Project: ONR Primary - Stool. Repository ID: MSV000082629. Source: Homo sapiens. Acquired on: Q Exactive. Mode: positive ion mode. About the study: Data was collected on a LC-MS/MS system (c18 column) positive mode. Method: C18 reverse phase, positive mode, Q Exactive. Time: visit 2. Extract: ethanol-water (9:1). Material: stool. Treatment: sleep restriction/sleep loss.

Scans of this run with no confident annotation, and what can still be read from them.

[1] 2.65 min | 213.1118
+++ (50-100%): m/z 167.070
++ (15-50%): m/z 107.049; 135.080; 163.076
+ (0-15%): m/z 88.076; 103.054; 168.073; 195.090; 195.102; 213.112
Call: [M+H]+ of C11H16O4; best candidate, uncertain: 4-(3-hydroxypropyl)-2,6-dimethoxyphenol, COc1cc(CCCO)cc(OC)c1O. Class: Phenols.
Structure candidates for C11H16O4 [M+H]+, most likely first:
  0.68 4-(3-hydroxypropyl)-2,6-dimethoxyphenol, COc1cc(CCCO)cc(OC)c1O
  0.32 none of these
Peaks:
  107.049 C7H7O+
  135.080 C9H11O+
  163.076 C10H11O2+
  167.070 C9H11O3+
  195.102 C11H15O3+
  213.112 C11H17O4+ (precursor)

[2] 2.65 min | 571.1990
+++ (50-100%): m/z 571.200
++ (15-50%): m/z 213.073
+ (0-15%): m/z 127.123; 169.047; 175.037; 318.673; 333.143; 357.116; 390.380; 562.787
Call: Likely formula C24H36O14 ([M+Na]+, ion C24H36NaO14+).
Peaks:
  169.047 C6H10NaO4+
  175.037 C8H8NaO3+
  213.073 C8H14NaO5+
  357.116 C14H22NaO9+
  571.200 C24H36NaO14+ (precursor)

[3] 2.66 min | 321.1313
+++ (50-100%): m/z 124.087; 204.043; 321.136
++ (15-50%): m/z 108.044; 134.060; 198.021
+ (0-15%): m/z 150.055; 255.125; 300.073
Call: Best ion formula, uncertain: C15H22NaO6+. This scan alone may not settle the call.
